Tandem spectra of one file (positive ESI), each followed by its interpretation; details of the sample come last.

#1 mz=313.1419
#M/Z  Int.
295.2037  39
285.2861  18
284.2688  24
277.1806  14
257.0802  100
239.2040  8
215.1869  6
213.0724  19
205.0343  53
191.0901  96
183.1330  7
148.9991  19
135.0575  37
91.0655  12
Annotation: Tentative composition C19H21O4+. Much of the strong signal is not assigned to this ion. RT 11.3 min.

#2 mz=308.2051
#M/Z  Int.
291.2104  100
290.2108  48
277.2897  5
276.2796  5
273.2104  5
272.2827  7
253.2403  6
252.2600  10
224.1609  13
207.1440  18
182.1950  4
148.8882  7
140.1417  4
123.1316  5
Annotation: Tentative composition C14H30NO6+. Another ion of the same compound would help confirm this. Much of the strong signal is not assigned to this ion. RT 11.4 min.

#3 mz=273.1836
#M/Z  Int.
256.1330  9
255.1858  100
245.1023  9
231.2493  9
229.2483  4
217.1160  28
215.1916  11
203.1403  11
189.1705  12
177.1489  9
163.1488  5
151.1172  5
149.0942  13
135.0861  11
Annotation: Composition C18H25O2+; not identified further. A better scan would help confirm this. Much of the strong signal is not assigned to this ion. RT 11.8 min.

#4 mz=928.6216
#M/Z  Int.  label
277.2151  96  C18H29O2+
259.2047  9  C18H27O+
233.1890  88  C16H25O+
191.1059  7  C12H15O2+
177.1115  21  C8H17O4+
175.0959  8  C8H15O4+
165.0905  19  C10H13O2+
163.1110  6  C11H15O+
149.0956  10  C10H13O+
147.0799  26  C10H11O+
133.0853  100  C6H13O3+
131.0697  13  C6H11O3+
121.0642  26  C8H9O+
117.0905  6  C6H13O2+
Annotation: [M+NH4]+ of C46H86O17; a weak lead is CCCCCCCCc1ccc(OCCOCCOCCOCCOCCOCCOCCOCCOCCOCCOCCOCCOCCOCCOCCOCCO)cc1 or something close to it. (p = 0.50). RT 11.9 min.
Candidates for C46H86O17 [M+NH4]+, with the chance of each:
- CC(C)(C)CC(C)(C)c1ccc(OCCOCCOCCOCCOCCOCCOCCOCCOCCOCCOCCOCCOCCOCCOCCOCCO)cc1 (0.27)
- CCCCCCCCc1ccc(OCCOCCOCCOCCOCCOCCOCCOCCOCCOCCOCCOCCOCCOCCOCCOCCO)cc1 (0.13)
- other (0.60)

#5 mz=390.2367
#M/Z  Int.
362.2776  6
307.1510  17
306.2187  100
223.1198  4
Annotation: Candidate ion formulas, none certain: C21H32N3O4+ (81% of fragment height). RT 12.9 min.

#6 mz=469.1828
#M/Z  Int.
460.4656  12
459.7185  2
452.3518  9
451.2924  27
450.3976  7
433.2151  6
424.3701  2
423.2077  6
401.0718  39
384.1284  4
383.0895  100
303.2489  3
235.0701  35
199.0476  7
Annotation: Tentative composition C26H29O8+. A better scan would help confirm this. Much of the strong signal is not assigned to this ion. RT 13.7 min.

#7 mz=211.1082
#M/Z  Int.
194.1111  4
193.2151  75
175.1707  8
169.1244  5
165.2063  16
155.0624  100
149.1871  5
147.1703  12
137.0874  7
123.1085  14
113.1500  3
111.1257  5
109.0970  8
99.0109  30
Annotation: Tentative composition C8H20O4P+. A better scan would help confirm this. Much of the strong signal is not assigned to this ion. RT 13.8 min.

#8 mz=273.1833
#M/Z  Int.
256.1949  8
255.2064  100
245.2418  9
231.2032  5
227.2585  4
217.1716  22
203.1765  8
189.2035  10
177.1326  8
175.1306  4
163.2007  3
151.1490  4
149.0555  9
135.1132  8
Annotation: Composition C18H25O2+; not identified further. A better scan would help confirm this. Much of the strong signal is not assigned to this ion. RT 14.2 min.

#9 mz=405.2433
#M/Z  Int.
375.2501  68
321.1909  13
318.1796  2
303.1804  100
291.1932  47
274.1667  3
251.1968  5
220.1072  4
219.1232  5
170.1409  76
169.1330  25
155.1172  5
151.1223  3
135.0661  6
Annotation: Fragments with one fitting formula: 169.1330 C9H17N2O+, 155.1172 C8H15N2O+. RT 14.5 min.

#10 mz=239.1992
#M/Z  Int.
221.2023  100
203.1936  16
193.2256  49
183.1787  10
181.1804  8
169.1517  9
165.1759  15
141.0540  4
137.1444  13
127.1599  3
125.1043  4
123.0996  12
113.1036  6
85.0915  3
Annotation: Tentative composition C15H27O2+. Much of the strong signal is not assigned to this ion. RT 14.8 min.

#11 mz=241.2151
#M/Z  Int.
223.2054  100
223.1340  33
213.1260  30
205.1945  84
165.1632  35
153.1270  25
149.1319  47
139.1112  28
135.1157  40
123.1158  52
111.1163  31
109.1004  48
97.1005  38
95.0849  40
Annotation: Neutral losses: H2O to 223.2054, 2 H2O to 205.1945. Fragments with one fitting formula: 165.1632 C12H21+, 153.1270 C10H17O+, 139.1112 C9H15O+, 123.1158 C9H15+, 111.1163 C8H15+, 109.1004 C8H13+, 97.1005 C7H13+, 95.0849 C7H11+. RT 15.5 min.

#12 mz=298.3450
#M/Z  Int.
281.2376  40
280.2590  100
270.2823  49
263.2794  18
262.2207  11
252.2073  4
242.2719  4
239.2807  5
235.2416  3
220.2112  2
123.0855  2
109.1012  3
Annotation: Tentative composition C20H44N+. A better scan would help confirm this. RT 16.5 min.

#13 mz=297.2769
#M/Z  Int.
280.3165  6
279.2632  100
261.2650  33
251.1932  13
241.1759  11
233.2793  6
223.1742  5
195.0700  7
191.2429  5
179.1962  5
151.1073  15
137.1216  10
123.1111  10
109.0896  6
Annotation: Tentative composition C19H37O2+. RT 16.8 min.

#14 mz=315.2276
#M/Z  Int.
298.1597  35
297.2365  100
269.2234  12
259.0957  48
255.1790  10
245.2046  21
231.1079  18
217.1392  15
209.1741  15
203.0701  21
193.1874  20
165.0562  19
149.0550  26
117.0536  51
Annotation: Neutral losses: CH2O2 to 269.2234. Fragments with one fitting formula: 117.0536 C5H9O3+. RT 17.0 min.

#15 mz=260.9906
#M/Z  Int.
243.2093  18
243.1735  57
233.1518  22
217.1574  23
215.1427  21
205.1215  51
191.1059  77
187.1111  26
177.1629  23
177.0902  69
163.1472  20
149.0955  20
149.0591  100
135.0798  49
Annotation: No annotation. RT 18.4 min.

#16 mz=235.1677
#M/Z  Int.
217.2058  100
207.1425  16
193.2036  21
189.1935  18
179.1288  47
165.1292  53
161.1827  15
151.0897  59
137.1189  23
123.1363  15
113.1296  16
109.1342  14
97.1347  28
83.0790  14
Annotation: Composition C15H23O2+; not identified further. A better scan would help confirm this. Much of the strong signal is not assigned to this ion. RT 18.4 min.

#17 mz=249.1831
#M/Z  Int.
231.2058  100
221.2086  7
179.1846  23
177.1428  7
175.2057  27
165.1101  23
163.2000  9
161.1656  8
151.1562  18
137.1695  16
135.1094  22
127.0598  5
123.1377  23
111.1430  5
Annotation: Composition C16H25O2+; not identified further. A better scan would help confirm this. Much of the strong signal is not assigned to this ion. RT 19.2 min.

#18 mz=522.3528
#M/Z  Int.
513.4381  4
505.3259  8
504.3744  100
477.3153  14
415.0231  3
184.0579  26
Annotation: Composition C26H53NO7P+; not identified further. A better scan would help confirm this. Much of the strong signal is not assigned to this ion. RT 19.5 min.

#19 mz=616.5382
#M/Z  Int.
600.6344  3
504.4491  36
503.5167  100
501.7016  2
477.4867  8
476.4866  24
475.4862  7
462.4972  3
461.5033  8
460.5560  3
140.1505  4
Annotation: Candidate ion formulas, none certain: C36H75NO4P+ (49% of fragment height). RT 21.3 min.

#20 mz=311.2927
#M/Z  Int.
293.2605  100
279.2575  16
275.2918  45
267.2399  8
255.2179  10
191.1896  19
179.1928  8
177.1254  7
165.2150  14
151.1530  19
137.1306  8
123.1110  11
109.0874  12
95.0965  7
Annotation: Tentative composition C20H39O2+. Much of the strong signal is not assigned to this ion. RT 21.4 min.

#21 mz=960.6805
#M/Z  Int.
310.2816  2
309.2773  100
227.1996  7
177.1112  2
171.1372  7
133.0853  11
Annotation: Fragments with one fitting formula: 171.1372 C10H19O2+, 133.0853 C6H13O3+. RT 22.9 min.

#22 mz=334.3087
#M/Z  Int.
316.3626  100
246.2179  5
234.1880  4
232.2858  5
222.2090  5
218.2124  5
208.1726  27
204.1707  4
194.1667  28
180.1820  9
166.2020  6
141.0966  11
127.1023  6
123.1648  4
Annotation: Composition C22H40NO+; not identified further. A better scan would help confirm this. Much of the strong signal is not assigned to this ion. RT 23.4 min.

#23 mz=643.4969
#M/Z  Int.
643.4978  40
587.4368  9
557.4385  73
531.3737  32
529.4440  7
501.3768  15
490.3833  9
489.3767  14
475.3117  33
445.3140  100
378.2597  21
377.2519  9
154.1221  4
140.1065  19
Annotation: Fragments with one fitting formula: 140.1065 C8H14NO+. Candidate ion formulas, none certain: C34H67N4O7+ (97% of fragment height). RT 23.4 min.

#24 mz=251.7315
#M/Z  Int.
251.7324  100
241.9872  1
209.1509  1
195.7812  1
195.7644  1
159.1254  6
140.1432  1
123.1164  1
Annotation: Unknown. RT 24.7 min.

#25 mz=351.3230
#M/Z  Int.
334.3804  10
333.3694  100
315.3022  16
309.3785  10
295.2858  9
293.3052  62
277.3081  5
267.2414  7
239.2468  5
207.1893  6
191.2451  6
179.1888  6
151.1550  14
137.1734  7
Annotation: Composition C23H43O2+; not identified further. A better scan would help confirm this. Much of the strong signal is not assigned to this ion. RT 25.8 min.

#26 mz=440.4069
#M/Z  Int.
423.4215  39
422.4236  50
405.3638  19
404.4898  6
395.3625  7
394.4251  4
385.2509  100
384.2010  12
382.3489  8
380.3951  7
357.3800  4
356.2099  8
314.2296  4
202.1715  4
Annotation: Tentative composition C27H54NO3+. Much of the strong signal is not assigned to this ion. RT 26.0 min.

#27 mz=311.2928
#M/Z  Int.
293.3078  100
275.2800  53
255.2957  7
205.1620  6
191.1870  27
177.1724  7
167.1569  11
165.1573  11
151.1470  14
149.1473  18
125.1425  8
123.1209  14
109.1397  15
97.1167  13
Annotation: Tentative composition C20H39O2+. Much of the strong signal is not assigned to this ion. RT 26.1 min.

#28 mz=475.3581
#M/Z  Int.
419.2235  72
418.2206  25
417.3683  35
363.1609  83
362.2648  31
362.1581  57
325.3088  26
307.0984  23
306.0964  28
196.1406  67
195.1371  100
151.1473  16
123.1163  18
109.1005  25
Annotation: Fragments with one fitting formula: 151.1473 C11H19+, 123.1163 C9H15+, 109.1005 C8H13+. RT 28.0 min.

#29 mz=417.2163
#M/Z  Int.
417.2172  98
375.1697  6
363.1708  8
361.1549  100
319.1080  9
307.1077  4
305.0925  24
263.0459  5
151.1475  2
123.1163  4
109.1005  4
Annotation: Neutral losses: C4H8 to 361.1549. Candidate ion formulas, none certain: C24H34O4P+ (93% of fragment height). RT 28.4 min.

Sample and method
Source: Homo sapiens
MS platform: LTQ Orbitrap Velos
Run details: material: primary human microvascular endothelial cells; method: lipidomics, positive mode, HSS T3 column, LTQ Orbitrap Velos; extract: MPLEx chloroform phase (lipids); treatment: icMERS-CoV infection; time: 48 h
Study: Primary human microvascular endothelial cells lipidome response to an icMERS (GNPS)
Keywords: omics, lipidomics, MERS-CoV
